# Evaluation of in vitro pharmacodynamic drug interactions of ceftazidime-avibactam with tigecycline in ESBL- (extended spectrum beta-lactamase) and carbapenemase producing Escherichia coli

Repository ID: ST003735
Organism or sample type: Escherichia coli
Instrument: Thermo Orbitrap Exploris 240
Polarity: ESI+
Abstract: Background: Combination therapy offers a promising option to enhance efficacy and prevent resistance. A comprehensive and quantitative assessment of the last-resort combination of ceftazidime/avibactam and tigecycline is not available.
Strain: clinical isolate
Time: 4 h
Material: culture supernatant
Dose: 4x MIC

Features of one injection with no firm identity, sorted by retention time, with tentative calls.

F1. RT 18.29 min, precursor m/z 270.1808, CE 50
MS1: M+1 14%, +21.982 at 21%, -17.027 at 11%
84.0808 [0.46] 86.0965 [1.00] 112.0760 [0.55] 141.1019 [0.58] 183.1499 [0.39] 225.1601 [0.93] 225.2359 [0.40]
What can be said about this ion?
The ion is C13H24N3O3+. Likely class: Carboxylic acids and derivatives. A better scan would help confirm this.
Peak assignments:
- 84.0808 C5H10N+
- 86.0965 C5H12N+
- 112.0760 C6H10NO+
- 141.1019 C7H13N2O+
- 183.1499 C10H19N2O+ (C3H5NO2 lost)
- 225.1601 C12H21N2O2+ (CH3NO lost)

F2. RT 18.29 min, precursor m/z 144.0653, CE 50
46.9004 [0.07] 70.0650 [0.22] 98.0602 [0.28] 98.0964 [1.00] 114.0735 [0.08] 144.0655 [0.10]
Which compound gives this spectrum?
C6H10NO3+; most likely C6H9NO3 as [M+H]+. No structure assigned. Much of the strong signal is not assigned to this ion. The spectrum may be mixed.

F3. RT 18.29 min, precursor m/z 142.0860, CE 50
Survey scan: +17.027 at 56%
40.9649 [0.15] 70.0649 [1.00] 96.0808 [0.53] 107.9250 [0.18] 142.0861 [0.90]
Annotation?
C7H12NO2+; most likely C7H11NO2 as [M+H]+. No structure assigned.
Peak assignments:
- 70.0649 C4H8N+ (C3H4O2 lost)
- 96.0808 C6H10N+ (CH2O2 lost)
- 142.0861 precursor

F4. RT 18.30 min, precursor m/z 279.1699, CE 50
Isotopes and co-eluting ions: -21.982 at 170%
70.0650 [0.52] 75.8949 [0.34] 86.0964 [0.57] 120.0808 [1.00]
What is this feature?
Likely H-Ile-Phe, CCC(C)C(N)C(=O)NC(Cc1ccccc1)C(=O)O or a close isomer (C15H22N2O3, [M+H]+). Likely class: Carboxylic acids and derivatives.
Peak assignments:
- 70.0650 C4H8N+
- 86.0964 C5H12N+
- 120.0808 C8H10N+
Structure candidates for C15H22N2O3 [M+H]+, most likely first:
- H-Leu-Phe-OH, CC(C)CC(N)C(=O)NC(Cc1ccccc1)C(=O)O: 29%
- H-Ile-Phe, CCC(C)C(N)C(=O)NC(Cc1ccccc1)C(=O)O: 6%
- none of these: 65%

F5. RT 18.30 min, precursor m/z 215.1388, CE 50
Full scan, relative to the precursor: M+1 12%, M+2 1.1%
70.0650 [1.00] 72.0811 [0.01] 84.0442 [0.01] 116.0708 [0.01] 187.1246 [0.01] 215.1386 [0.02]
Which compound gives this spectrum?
Likely H-Pro-Val-OH, CC(C)C(NC(=O)C1CCCN1)C(=O)O or a close isomer (C10H18N2O3, [M+H]+). Likely class: Carboxylic acids and derivatives.
Peak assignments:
- 70.0650 C4H8N+
- 215.1386 precursor
Structure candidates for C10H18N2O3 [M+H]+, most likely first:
- H-Pro-Val-OH, CC(C)C(NC(=O)C1CCCN1)C(=O)O: 78%
- none of these: 22%

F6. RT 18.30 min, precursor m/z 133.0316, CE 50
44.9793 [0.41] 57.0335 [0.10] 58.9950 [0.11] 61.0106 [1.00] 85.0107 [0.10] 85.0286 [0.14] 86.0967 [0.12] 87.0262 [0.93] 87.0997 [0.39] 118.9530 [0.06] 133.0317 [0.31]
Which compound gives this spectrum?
Precursor loses CH2O2 to 87.0262. By mass alone: 85.0286 C4H5O2+, 57.0335 C3H5O+. The spectrum may be mixed.

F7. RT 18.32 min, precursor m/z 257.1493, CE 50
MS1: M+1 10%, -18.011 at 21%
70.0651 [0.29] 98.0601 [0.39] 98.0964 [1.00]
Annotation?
C12H21N2O4+; most likely C12H20N2O4 as [M+H]+. No structure assigned. Likely class: Carboxylic acids and derivatives.
Peak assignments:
- 70.0651 C4H8N+
- 98.0601 C5H8NO+
- 98.0964 C6H12N+
Structure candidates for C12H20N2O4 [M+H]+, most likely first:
- CCC(C)C(NC(=O)CN1CCCC1=O)C(=O)O: 10%
- CC(C)CC(NC(=O)C1CCCN1C=O)C(=O)O (in silico): 6%
- CCC(C)C(NC(=O)C1CCCN1C=O)C(=O)O (in silico): 5%
- CC(C)CC(NC(=O)CN1CCCC1=O)C(=O)O: 3%
- none of these: 76%

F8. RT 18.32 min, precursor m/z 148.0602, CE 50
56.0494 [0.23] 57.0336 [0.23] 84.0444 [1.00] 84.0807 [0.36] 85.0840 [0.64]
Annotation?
C5H10NO4+; most likely C5H9NO4 as [M+H]+. No structure assigned. The spectrum may be mixed.
Peak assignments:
- 56.0494 C3H6N+ (C2H4O4 lost)
- 57.0336 C3H5O+ (C2H5NO3 lost)
- 84.0444 C4H6NO+ (CH2O2 + H2O lost)
Structure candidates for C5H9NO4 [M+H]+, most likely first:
- glutamic acid, NC(CCC(=O)O)C(=O)O: 37%
- 4-Hydroxyglutamate semialdehyde, NC(CC(O)C=O)C(=O)O: 7%
- 2-amino-3-(3-hydroxyoxiran-2-yl)propanoic acid, NC(CC1OC1O)C(=O)O: 4%
- none of these: 52%

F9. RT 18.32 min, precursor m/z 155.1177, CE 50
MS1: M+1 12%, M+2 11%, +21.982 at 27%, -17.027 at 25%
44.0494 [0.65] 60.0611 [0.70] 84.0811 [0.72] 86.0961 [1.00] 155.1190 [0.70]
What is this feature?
C8H15N2O+; most likely C8H14N2O as [M+H]+. No structure assigned.
Peak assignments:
- 44.0494 C2H6N+
- 84.0811 C5H10N+ (C3H5NO lost)
- 86.0961 C5H12N+ (C3H3NO lost)
- 155.1190 precursor
Structure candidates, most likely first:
- N-[(E)-3-methylbutan-2-ylideneamino]prop-2-enamide, C=CC(=O)NN=C(C)C(C)C as [M+H]+: 7%
- C[N+]12CCCC1C(=O)NCC2 as [M]+: 3%
- none of these: 90%

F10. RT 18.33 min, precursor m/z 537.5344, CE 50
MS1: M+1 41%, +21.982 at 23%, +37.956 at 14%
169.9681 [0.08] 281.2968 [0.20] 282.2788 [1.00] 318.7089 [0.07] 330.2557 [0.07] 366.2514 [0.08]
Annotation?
Ion formula probably C34H69N2O2+.
Peak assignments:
- 282.2788 C18H36NO+
Structure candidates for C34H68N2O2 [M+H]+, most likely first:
- N-[2-(hexadecanoylamino)ethyl]hexadecanamide, CCCCCCCCCCCCCCCC(=O)NCCNC(=O)CCCCCCCCCCCCCCC: 46%
- 2-hexyl-N-[2-(2-hexyldecanoylamino)ethyl]decanamide, CCCCCCCCC(CCCCCC)C(=O)NCCNC(=O)C(CCCCCC)CCCCCCCC: 4%
- none of these: 50%

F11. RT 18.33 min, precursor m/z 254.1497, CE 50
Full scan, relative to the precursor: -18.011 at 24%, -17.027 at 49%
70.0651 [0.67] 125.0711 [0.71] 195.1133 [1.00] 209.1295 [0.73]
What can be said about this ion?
Ion formula probably C12H20N3O3+.
Peak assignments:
- 70.0651 C4H8N+
- 125.0711 C6H9N2O+
- 195.1133 C10H15N2O2+ (C2H5NO lost)

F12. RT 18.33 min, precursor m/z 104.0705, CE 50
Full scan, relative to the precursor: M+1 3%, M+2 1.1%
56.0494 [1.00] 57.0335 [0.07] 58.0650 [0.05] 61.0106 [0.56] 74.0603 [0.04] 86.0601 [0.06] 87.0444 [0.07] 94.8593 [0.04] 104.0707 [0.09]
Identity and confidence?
C4H10NO2+; most likely C4H9NO2 as [M+H]+. No structure assigned.
Peak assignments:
- 56.0494 C3H6N+ (CH4O2 lost)
- 57.0335 C3H5O+ (CH5NO lost)
- 58.0650 C3H8N+ (CH2O2 lost)
- 86.0601 C4H8NO+ (H2O lost)
- 87.0444 C4H7O2+ (NH3 lost)
- 104.0707 precursor
Structure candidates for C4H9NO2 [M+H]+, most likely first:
- (3-aminooxetan-3-yl)methanol, NC1(CO)COC1: 11%
- none of these: 89%

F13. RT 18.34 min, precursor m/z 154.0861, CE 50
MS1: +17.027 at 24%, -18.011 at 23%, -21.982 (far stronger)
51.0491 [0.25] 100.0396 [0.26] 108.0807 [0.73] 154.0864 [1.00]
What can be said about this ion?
C8H12NO2+; most likely C8H11NO2 as [M+H]+. No structure assigned.
Peak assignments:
- 100.0396 C4H6NO2+ (C4H6 lost)
- 108.0807 C7H10N+ (CH2O2 lost)
- 154.0864 precursor

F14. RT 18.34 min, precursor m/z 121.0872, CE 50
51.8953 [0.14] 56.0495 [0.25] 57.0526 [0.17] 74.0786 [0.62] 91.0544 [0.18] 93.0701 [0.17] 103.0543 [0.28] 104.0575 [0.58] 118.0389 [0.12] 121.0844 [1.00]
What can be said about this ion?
By mass alone: 93.0701 C7H9+, 91.0544 C7H7+, 56.0495 C3H6N+. Possible markers: 91.0544 (benzyl or tropylium). The spectrum may be mixed.

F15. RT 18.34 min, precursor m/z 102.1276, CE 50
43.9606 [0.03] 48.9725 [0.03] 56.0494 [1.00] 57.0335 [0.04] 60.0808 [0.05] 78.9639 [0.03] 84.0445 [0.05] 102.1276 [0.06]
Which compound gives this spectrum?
The ion is C6H16N+. The spectrum may be mixed.
